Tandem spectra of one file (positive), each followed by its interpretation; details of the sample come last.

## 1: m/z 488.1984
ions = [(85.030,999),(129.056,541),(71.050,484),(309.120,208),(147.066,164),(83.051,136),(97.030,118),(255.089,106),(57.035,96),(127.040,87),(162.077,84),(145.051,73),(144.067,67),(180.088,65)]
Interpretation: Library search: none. No confident formula. Small ions: 144.067 C6H10NO3+, 129.056 C6H9O3+, 127.040 C6H7O3+.

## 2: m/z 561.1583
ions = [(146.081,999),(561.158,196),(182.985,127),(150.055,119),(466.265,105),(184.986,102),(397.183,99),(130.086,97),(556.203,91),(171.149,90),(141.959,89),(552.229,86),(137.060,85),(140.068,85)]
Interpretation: Composition C25H30NaO13+; not identified further. This scan alone may not settle the call. Some main peaks are unassigned, so the spectrum may be mixed.

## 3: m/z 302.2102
ions = [(302.211,999,"C17H29NNaO2+ precursor"),(166.085,991,"C7H13NNaO2+"),(81.071,86,"C6H9+"),(98.098,82,"C6H12N+"),(96.860,66),(164.070,52,"C7H11NNaO2+"),(96.864,42),(69.071,32)]
Interpretation: Ion formula probably C17H29NNaO2+. Another ion of the same compound would help confirm this.

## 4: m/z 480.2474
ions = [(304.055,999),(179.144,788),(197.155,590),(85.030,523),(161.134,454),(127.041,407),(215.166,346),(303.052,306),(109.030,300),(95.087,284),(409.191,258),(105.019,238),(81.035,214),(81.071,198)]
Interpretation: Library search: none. No confident formula. Small ions: 109.030 C6H5O2+, 105.019 C3H5O4+, 95.087 C7H11+.

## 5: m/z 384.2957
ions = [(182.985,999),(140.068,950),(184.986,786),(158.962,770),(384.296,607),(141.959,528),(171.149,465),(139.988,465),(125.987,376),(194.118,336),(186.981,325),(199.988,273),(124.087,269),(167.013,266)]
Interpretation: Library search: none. No confident formula. Small ions: 124.087 C6H10N3+.

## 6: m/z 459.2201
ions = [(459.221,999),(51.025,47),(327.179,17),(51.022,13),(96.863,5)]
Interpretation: Composition C20H36NaO10+; not identified further. Another ion of the same compound would help confirm this.

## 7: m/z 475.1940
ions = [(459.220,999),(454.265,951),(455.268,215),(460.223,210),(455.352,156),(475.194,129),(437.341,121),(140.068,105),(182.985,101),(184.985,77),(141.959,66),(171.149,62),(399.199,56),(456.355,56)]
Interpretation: Composition C20H36KO10+; not identified further. Another ion of the same compound would help confirm this. Some main peaks are unassigned, so the spectrum may be mixed.

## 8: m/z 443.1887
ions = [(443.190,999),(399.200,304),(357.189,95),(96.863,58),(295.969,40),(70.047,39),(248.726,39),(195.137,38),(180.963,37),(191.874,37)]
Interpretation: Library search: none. Tentative formulas, best first: C19H32NaO10+ 0.09. Precursor loses CO2 to 399.200, C3H2O3 to 357.189.

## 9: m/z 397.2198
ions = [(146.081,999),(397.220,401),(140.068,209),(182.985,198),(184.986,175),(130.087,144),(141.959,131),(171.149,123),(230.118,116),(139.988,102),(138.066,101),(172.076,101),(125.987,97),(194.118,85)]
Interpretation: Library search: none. No confident formula. Small ions: 146.081 C6H12NO3+, 138.066 C6H8N3O+.

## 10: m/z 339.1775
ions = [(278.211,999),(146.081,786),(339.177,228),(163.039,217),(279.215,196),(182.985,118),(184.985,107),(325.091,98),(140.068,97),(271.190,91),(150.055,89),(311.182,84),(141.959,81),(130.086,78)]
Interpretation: Composition C16H28NaO6+; not identified further. This scan alone may not settle the call. Some main peaks are unassigned, so the spectrum may be mixed.

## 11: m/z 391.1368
ions = [(391.137,999,"C18H24NaO8+ precursor"),(149.024,50,"C8H5O3+"),(96.863,21),(227.053,11,"C8H12NaO6+"),(71.087,9,"C5H11+"),(350.100,8,"C15H19NaO8+•"),(186.065,8,"C10H11NaO2+•"),(57.071,6,"C4H9+"),(249.764,5),(230.054,5)]
Interpretation: Ion formula probably C18H24NaO8+.

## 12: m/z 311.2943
ions = [(96.861,999),(95.086,805,"C7H11+"),(81.071,740,"C6H9+"),(109.102,488,"C8H13+"),(69.071,485,"C5H9+"),(83.086,273,"C6H11+"),(275.202,261),(97.102,242,"C7H13+"),(311.297,229,"C20H39O2+ precursor"),(85.066,205,"C5H9O+"),(107.086,159,"C8H11+"),(188.900,158),(127.113,155,"C8H15O+")]
Interpretation: Ion formula probably C20H39O2+.

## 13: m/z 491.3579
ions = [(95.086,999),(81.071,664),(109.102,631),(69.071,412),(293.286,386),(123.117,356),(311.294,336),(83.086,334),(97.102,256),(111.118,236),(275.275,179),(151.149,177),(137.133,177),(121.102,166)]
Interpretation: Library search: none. Tentative formulas, best first: C26H51O8+ 0.71. If right, neutral C26H50O8, [M+H]+. Assuming C26H51O8+: assigned ions: 293.286 C20H37O+, 151.149 C11H19+, 137.133 C10H17+, 123.117 C9H15+, 121.102 C9H13+, 111.118 C8H15+, 109.102 C8H13+, 97.102 C7H13+, 95.086 C7H11+, 83.086 C6H11+, 81.071 C6H9+, 69.071 C5H9+. Precursor loses C6H12O6 to 311.294.

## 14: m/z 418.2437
ions = [(221.154,999,"C14H21O2+"),(418.244,389,"C20H36NO8+ precursor"),(222.157,152)]
Interpretation: C20H36NO8+; most likely C20H32O8 as [M+NH4]+. No structure assigned. This scan alone may not settle the call.

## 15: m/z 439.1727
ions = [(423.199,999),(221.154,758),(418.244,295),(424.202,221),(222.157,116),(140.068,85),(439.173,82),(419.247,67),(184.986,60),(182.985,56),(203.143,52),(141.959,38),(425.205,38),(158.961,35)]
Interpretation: Ion formula probably C23H28NaO7+. This scan alone may not settle the call. Some main peaks are unassigned, so the spectrum may be mixed.

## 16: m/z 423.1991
ions = [(423.199,999,"C20H32NaO8+ precursor"),(221.154,758,"C14H21O2+"),(222.157,116)]
Interpretation: C20H32NaO8+; most likely C20H32O8 as [M+Na]+. No structure assigned. Another ion of the same compound would help confirm this.

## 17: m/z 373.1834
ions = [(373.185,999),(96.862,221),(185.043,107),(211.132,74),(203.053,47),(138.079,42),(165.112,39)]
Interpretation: Ion formula probably C16H30NaO8+.

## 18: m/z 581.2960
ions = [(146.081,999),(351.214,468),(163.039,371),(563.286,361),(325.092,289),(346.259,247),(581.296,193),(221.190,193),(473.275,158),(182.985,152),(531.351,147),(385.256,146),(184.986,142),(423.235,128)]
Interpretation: Ion formula probably C30H45O11+. Another ion of the same compound would help confirm this.

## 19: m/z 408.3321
ions = [(345.265,999,"C19H37O5+ (C2H9NO lost)"),(327.254,849,"C19H35O4+ (C2H11NO2 lost)"),(96.862,266),(279.992,132),(229.907,131)]
Interpretation: Ion formula probably C21H46NO6+.

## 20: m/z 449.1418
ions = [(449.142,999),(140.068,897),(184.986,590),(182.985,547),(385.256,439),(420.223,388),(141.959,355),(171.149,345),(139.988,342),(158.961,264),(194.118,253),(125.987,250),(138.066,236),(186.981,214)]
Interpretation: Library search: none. No confident formula. Small ions: 138.066 C6H8N3O+.

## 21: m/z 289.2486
ions = [(244.191,999,"C13H26NO3+ (C2H7N lost)"),(226.180,760,"C13H24NO2+ (C2H9NO lost)"),(146.081,477,"C6H12NO3+"),(266.173,466),(289.249,334,"C15H33N2O3+ precursor"),(140.068,226),(245.194,146),(184.986,140),(182.985,134),(227.184,113),(141.959,100),(125.987,86),(233.081,83),(171.149,75,"C9H19N2O+")]
Interpretation: Ion formula probably C15H33N2O3+.

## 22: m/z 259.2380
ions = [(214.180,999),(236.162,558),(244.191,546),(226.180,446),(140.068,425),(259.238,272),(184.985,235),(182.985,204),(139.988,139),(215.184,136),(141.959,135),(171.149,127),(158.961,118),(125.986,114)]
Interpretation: Ion formula probably C14H31N2O2+. This scan alone may not settle the call. Some main peaks are unassigned, so the spectrum may be mixed.

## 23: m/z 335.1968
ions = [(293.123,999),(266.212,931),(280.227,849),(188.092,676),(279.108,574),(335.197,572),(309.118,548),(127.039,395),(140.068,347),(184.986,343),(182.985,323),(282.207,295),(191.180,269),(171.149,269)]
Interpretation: Composition C18H27N2O4+; not identified further. This scan alone may not settle the call. Some main peaks are unassigned, so the spectrum may be mixed.

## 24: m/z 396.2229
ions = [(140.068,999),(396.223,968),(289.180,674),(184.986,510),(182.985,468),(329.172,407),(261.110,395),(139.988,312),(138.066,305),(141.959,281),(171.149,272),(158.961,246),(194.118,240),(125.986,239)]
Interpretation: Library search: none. No confident formula. Small ions: 138.066 C6H8N3O+.

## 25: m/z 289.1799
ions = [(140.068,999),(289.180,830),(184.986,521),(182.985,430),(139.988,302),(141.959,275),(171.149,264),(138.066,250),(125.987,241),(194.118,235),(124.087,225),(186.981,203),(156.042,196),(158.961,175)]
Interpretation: Composition C18H25O3+; not identified further. This scan alone may not settle the call. Some main peaks are unassigned, so the spectrum may be mixed.

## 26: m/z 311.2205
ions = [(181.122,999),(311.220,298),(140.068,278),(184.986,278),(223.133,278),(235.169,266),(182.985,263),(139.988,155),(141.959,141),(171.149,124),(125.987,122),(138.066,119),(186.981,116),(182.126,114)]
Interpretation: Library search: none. Tentative formulas, best first: C18H31O4+ 0.08. Small ions: 138.066 C6H8N3O+.

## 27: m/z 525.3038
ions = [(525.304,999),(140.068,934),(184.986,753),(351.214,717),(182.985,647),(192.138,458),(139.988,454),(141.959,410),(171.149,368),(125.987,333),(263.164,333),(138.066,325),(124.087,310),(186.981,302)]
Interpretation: Ion formula probably C26H46NaO9+. This scan alone may not settle the call.

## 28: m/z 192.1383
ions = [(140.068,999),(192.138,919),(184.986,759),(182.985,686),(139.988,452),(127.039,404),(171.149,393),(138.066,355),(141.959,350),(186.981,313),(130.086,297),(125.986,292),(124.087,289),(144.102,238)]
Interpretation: Ion formula probably C12H18NO+. Some main peaks are unassigned, so the spectrum may be mixed.

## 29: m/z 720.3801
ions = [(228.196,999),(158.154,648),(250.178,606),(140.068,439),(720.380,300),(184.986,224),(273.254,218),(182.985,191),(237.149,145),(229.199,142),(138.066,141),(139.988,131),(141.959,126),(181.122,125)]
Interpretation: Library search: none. No confident formula. Small ions: 138.066 C6H8N3O+.
